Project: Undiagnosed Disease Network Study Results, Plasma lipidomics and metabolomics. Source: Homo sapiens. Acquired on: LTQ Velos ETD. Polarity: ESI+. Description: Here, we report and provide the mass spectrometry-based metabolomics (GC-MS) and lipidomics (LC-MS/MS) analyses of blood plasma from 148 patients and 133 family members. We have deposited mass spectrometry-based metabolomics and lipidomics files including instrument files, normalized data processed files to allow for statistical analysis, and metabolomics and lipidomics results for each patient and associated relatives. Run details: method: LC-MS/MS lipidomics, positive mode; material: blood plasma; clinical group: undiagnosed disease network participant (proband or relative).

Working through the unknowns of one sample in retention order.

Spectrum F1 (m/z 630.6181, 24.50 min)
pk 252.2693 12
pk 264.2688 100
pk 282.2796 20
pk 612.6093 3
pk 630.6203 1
A weak lead: Cer 42:2;O2, C42H81NO3, [M+H-H2O]+.
Peak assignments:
  252.2693 C17H34N+
  264.2688 C18H34N+
  282.2796 C18H36NO+
  630.6203 C42H80NO2+ (precursor)

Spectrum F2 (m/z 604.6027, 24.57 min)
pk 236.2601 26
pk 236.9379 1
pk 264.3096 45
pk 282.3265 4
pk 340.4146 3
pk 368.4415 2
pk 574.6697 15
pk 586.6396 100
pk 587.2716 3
Tentative composition C40H78NO2+. A better scan would help confirm this. Some main peaks are unassigned, so the spectrum may be mixed.

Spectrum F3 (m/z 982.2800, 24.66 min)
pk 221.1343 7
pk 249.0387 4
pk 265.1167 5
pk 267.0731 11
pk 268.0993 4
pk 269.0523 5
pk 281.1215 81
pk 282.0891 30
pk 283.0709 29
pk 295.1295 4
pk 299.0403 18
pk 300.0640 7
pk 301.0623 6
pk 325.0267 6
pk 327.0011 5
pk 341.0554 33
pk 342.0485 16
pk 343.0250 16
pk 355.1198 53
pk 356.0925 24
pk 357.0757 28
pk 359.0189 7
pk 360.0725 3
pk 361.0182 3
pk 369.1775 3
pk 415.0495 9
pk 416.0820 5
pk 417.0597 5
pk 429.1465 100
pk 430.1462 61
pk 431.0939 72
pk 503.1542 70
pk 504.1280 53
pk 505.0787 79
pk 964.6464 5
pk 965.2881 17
Tentative composition C43H52NO25+. A better scan would help confirm this.
Peak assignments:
  267.0731 C12H13NO6+•
  282.0891 C17H14O4+•
  299.0403 C12H11O9+
  341.0554 C7H17O15+
  355.1198 C23H17NO3+•
  356.0925 C22H14NO4+
  357.0757 C22H13O5+
  415.0495 C16H15O13+
  416.0820 C16H18NO12+
  417.0597 C23H13O8+
  430.1462 C19H26O11+•
  503.1542 C25H27O11+
  504.1280 C27H22NO9+
  505.0787 C26H17O11+

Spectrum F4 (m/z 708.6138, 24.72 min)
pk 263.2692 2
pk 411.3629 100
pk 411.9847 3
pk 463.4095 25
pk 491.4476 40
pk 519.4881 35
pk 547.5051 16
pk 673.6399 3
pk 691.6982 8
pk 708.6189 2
The ion is C43H82NO6+. A better scan would help confirm this. Some main peaks are unassigned, so the spectrum may be mixed.

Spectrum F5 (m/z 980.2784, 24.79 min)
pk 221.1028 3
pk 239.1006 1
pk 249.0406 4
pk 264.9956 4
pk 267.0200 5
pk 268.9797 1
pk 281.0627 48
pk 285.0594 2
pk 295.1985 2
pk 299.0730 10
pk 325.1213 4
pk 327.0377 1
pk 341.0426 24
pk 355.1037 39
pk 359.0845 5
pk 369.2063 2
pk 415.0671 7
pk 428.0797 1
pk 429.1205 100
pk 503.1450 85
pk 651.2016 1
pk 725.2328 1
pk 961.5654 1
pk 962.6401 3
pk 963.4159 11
Reads as siloxane background ion. A better scan would help confirm this.

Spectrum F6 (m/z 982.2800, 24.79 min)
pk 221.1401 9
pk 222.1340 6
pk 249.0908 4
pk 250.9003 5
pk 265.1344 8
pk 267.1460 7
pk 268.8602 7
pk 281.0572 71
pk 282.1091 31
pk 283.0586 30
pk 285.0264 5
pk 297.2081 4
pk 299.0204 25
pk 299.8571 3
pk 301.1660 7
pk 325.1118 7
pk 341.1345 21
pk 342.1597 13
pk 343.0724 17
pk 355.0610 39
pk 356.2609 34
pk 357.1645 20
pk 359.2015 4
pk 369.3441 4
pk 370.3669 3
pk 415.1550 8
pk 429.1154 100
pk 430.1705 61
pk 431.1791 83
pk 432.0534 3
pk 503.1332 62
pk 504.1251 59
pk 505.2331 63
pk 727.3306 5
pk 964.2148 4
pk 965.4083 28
Tentative composition C43H52NO25+. A better scan would help confirm this.
Peak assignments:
  222.1340 C9H20NO5+
  282.1091 C14H18O6+•
  301.1660 C15H25O6+
  325.1118 C12H21O10+
  357.1645 C28H21+
  415.1550 C26H23O5+
  430.1705 C19H28NO10+
  431.1791 C34H23+
  503.1332 C28H23O9+
  504.1251 C34H18NO4+
  505.2331 C26H35NO9+•

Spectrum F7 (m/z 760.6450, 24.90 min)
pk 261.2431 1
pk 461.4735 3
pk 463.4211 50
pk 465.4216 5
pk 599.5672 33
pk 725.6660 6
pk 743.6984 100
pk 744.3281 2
The ion is C47H86NO6+. A better scan would help confirm this. Some main peaks are unassigned, so the spectrum may be mixed.

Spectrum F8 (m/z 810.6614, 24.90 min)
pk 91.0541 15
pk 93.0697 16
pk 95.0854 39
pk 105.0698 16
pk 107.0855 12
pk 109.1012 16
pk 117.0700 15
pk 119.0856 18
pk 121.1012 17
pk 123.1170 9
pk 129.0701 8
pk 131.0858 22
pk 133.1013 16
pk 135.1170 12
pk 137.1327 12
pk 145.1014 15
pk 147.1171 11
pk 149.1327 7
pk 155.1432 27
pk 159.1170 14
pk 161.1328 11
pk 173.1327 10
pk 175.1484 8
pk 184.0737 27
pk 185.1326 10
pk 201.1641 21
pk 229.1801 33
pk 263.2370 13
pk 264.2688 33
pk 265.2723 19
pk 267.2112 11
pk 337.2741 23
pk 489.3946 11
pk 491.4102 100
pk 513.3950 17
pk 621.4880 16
Tentative composition C51H88NO6+. Likely class: Glycerolipids.
Peak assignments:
  91.0541 C7H7+
  93.0697 C7H9+
  95.0854 C7H11+
  105.0698 C8H9+
  107.0855 C8H11+
  109.1012 C8H13+
  117.0700 C9H9+
  119.0856 C9H11+
  121.1012 C9H13+
  123.1170 C9H15+
  129.0701 C10H9+
  131.0858 C10H11+
  133.1013 C10H13+
  135.1170 C10H15+
  137.1327 C10H17+
  145.1014 C11H13+
  147.1171 C11H15+
  149.1327 C11H17+
  155.1432 C10H19O+
  159.1170 C12H15+
  161.1328 C12H17+
  173.1327 C13H17+
  175.1484 C13H19+
  184.0737 C9H12O4+•
  185.1326 C14H17+
  201.1641 C15H21+
  229.1801 C13H25O3+
  263.2370 C18H31O+
  264.2688 C18H34N+
  267.2112 C20H27+
  337.2741 C21H37O3+
  489.3946 C31H53O4+
  491.4102 C31H55O4+
  513.3950 C33H53O4+
  621.4880 C41H65O4+

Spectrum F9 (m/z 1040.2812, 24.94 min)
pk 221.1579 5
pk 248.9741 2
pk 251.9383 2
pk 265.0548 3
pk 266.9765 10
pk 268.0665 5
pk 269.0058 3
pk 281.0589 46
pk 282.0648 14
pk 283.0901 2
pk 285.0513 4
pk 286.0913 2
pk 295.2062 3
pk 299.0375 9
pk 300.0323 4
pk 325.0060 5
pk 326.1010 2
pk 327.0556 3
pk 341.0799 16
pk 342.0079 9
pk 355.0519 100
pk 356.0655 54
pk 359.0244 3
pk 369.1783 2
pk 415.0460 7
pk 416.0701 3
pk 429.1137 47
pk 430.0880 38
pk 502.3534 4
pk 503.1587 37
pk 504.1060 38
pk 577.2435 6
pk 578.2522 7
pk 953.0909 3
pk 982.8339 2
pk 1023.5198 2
Reads as siloxane background ion. A better scan would help confirm this.

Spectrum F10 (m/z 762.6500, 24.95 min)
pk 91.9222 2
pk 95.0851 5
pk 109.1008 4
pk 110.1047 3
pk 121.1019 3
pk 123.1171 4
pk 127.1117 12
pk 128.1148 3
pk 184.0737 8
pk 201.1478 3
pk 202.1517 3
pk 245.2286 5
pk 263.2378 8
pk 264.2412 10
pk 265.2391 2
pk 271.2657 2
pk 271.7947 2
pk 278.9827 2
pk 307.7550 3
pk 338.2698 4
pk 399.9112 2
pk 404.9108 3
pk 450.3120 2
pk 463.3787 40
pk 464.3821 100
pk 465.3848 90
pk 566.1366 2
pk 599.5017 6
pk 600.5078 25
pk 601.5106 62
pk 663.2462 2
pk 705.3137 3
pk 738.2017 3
Tentative composition C47H86NO6+. The selected precursor is its M+2 isotope peak.

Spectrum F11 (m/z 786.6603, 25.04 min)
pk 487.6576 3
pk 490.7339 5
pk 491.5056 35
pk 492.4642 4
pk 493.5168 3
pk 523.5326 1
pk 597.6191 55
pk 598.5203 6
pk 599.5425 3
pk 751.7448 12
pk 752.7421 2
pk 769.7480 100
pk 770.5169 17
The ion is C49H88NO6+. A better scan would help confirm this. Some main peaks are unassigned, so the spectrum may be mixed.

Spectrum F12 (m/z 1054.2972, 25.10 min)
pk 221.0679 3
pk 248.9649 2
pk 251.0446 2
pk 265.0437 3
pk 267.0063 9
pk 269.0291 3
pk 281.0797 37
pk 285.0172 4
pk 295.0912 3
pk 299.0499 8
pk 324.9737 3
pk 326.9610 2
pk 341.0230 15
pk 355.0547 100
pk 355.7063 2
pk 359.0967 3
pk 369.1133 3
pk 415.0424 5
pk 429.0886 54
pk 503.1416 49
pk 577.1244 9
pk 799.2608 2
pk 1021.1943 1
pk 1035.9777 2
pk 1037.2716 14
Reads as siloxane background ion. A better scan would help confirm this.

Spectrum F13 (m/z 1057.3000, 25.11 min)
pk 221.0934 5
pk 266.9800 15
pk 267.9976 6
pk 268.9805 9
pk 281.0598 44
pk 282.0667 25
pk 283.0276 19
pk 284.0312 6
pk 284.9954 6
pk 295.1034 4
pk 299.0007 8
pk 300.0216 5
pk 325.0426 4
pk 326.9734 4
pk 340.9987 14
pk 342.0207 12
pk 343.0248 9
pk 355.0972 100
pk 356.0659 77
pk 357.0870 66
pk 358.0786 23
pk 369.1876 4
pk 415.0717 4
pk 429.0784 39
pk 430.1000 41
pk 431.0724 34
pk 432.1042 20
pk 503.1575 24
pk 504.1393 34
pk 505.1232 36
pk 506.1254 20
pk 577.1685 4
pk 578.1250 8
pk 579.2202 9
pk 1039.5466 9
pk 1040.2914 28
Reads as siloxane background ion. A better scan would help confirm this.

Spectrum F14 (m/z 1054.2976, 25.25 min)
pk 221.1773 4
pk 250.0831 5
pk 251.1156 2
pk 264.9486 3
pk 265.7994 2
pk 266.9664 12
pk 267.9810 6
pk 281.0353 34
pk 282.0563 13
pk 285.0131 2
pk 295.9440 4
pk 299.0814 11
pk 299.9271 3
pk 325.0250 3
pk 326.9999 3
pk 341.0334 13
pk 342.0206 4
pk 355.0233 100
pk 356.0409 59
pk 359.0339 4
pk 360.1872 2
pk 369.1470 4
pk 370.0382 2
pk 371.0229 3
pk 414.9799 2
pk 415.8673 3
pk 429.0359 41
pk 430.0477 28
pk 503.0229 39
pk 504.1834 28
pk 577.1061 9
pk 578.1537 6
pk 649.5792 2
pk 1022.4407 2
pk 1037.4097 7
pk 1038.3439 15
Reads as siloxane background ion. A better scan would help confirm this.

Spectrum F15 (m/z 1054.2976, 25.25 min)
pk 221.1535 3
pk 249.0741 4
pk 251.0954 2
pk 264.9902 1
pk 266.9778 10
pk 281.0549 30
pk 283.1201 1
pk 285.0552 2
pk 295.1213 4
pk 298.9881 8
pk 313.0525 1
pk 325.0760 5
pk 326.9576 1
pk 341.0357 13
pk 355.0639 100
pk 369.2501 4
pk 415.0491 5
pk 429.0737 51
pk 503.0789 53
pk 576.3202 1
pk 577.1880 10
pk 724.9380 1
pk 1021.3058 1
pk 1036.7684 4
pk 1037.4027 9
Reads as siloxane background ion. A better scan would help confirm this.

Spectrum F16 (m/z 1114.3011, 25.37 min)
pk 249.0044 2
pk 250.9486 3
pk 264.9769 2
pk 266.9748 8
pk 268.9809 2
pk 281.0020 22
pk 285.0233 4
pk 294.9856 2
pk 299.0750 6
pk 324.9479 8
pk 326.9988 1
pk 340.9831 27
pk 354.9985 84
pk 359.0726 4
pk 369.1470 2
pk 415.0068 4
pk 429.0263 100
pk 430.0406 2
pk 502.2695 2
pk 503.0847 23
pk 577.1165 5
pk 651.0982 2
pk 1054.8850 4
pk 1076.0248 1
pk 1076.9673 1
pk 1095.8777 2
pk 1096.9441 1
Reads as siloxane background ion. A better scan would help confirm this.
